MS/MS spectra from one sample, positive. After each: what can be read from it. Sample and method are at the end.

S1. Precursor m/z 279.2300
81.070 79 C6H9+
93.069 19 C7H9+
95.085 96 C7H11+
107.085 16 C8H11+
109.101 40 C8H13+
121.100 17 C9H13+
123.116 15 C9H15+
131.085 10 C10H11+
135.116 13 C10H15+
137.132 13 C10H17+
149.022 100
149.132 10 C11H17+
173.131 12
279.230 15 C18H31O2+ (precursor)
Which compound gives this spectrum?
Ion formula C18H31O2+; adduct and structure open. RT = 573 s CE 27.

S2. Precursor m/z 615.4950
81.070 6 C6H9+
89.059 7
91.054 9 C7H7+
95.085 5 C7H11+
109.101 7 C8H13+
121.101 5 C9H13+
133.100 100 C10H13+
147.080 15 C10H11O+
277.215 8 C18H29O2+
285.297 7
333.202 24 C20H29O4+
523.448 10 C36H59O2+
597.491 10 C39H65O4+
615.500 45 C39H67O5+ (precursor)
Best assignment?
Tentative composition C39H67O5+. The spectrum may be mixed. RT = 573 s CE 27.

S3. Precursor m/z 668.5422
95.085 9 C7H11+
97.101 6 C7H13+
109.101 9 C8H13+
121.101 8 C9H13+
125.095 7 C8H13O+
135.116 7 C10H15+
277.214 33 C18H29O2+
295.225 11 C18H31O3+
339.287 100 C21H39O3+
351.250 13 C21H35O4+
369.261 38 C21H37O5+
493.385 6 C30H53O5+
615.495 10 C39H67O5+
633.505 31 C39H69O6+
What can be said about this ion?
Tentative composition C39H74NO7+. RT = 571 s CE 27.

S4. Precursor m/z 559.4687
81.070 72 C6H9+
95.085 100 C7H11+
109.101 49 C8H13+
121.101 20 C9H13+
123.116 40 C9H15+
133.101 13 C10H13+
135.116 19 C10H15+
137.132 27 C10H17+
147.116 14 C11H15+
149.132 14 C11H17+
173.131 19 C13H17+
261.220 13 C18H29O+
279.230 52 C18H31O2+
559.470 19 C36H63O4+ (precursor)
Identity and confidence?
Tentative composition C36H63O4+. RT = 570 s CE 27.

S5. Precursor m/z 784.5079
81.070 4
86.096 3
95.085 4 C7H11+
184.072 100 C5H15NO4P+
185.076 4
263.235 5 C18H31O+
599.500 52 C39H67O4+
What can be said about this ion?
A weak lead: PS 36:4, C42H74NO10P, [M+H]+. RT = 573 s CE 27.

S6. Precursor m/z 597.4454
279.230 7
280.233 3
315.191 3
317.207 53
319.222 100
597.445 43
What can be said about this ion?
Likely formula C36H62O5 ([M+Na]+, ion C36H62NaO5+). Another ion of the same compound would help confirm this. RT = 573 s CE 27.

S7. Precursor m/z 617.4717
195.098 12 C9H16NaO3+
235.129 8 C12H20NaO3+
305.243 1
317.206 1
335.217 47
599.459 5 C36H64NaO5+
617.471 100 C36H66NaO6+ (precursor)
What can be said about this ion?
Likely formula C36H66O6 ([M+Na]+, ion C36H66NaO6+). Likely class: Fatty Acyls. RT = 573 s CE 27.

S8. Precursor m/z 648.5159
81.069 17 C6H9+
95.085 19 C7H11+
109.101 12 C8H13+
121.101 16 C9H13+
135.116 22 C10H15+
147.116 11 C11H15+
149.132 12 C11H17+
179.142 64 C12H19O+
277.214 59 C18H29O2+
335.256 48 C21H35O3+
337.272 94 C21H37O3+
351.251 23 C21H35O4+
353.267 11 C21H37O4+
613.479 100 C39H65O5+
Which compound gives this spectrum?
Tentative composition C39H70NO6+. RT = 572 s CE 27.

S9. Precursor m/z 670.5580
81.069 8 C6H9+
95.085 12 C7H11+
109.101 8 C8H13+
119.085 21 C9H11+
135.116 6 C10H15+
261.220 11 C18H29O+
279.230 30 C18H31O2+
337.271 10 C21H37O3+
339.287 100 C21H39O3+
353.266 38 C21H37O4+
355.281 9 C21H39O4+
371.277 11 C21H39O5+
617.510 36 C39H69O5+
635.520 13 C39H71O6+
What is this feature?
Tentative composition C39H76NO7+. RT = 571 s CE 27.

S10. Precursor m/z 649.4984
179.142 7 C12H19O+
184.072 3
277.214 4
278.218 4
335.256 3
336.259 3
337.233 10
337.270 6
338.275 6
393.259 6 C21H38NaO5+
490.459 3
508.470 4
614.482 11
649.497 100 C37H70NaO7+ (precursor)
Best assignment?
Tentative composition C37H70NaO7+. RT = 572 s CE 27.

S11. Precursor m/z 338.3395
81.069 36 C6H9+
83.085 65 C6H11+
95.085 51 C7H11+
97.101 84 C7H13+
109.101 42 C8H13+
111.080 26 C7H11O+
111.116 41 C8H15+
114.091 28 C6H12NO+
121.101 42 C9H13+
135.116 43 C10H15+
149.132 39 C11H17+
303.303 29 C22H39+
321.313 32 C22H41O+
338.339 100 C22H44NO+ (precursor)
What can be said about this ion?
Likely formula C22H43NO ([M+H]+, ion C22H44NO+). RT = 571 s CE 27.

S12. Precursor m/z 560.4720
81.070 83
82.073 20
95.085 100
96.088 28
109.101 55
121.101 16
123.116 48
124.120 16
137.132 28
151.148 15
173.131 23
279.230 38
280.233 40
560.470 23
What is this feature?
Tentative composition C36H63O4+. What was isolated is the M+1 isotope of that ion. RT = 571 s CE 27.

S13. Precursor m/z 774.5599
184.072 100 C5H15NO4P+
774.560 3 C42H81NO9P+ (precursor)
What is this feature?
Probably PC 34:2;O, C42H80NO9P, as [M+H]+. RT = 571 s CE 27.

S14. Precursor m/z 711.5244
79.057 3
79.060 2
130.049 1 C5H8NO3+
147.075 2
151.047 2 C5H8N2NaO2+
169.057 2 C5H10N2NaO3+
184.072 2 C10H11NNaO+
427.253 2 C23H36N2NaO4+
428.257 1
429.262 2
431.285 16
564.472 3
694.499 5 C41H69NNaO6+
711.524 100 C41H72N2NaO6+ (precursor)
Identity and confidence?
Likely formula C41H72N2O6 ([M+Na]+, ion C41H72N2NaO6+). This scan alone may not settle the call. RT = 574 s CE 27.
Possible structures for C41H72N2O6 [M+Na]+ (probability): CCCCCC=CCC=CC(CCCCCCC(=O)NC(CCC(N)=O)C(=O)O)OC(=O)CCCCCCCC=CCCCCCCCC (in silico) (0.14); CCCCCCCCC=CCCCCCCCC(=O)OC(C)CCCC=CCC=CCCCCCCCC(=O)NC(CCC(N)=O)C(=O)O (in silico) (0.03); other (0.83)

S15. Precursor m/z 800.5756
86.096 3
184.072 100 C5H15NO4P+
What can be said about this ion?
Tentative composition C44H83NO9P+. Likely class: Glycerophospholipids. This scan alone may not settle the call. RT = 574 s CE 27.

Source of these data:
Source: Helicoverpa armigera
Mass spectrometer: Thermo Fusion Tribrid Orbitrap
Study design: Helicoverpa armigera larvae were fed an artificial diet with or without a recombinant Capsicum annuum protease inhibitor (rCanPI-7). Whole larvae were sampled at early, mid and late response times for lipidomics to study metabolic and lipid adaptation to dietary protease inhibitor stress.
Time: mid response (12-24 h)
Treatment: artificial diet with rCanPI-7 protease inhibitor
Method: positive mode
Medium: artificial diet
Material: whole larvae
Data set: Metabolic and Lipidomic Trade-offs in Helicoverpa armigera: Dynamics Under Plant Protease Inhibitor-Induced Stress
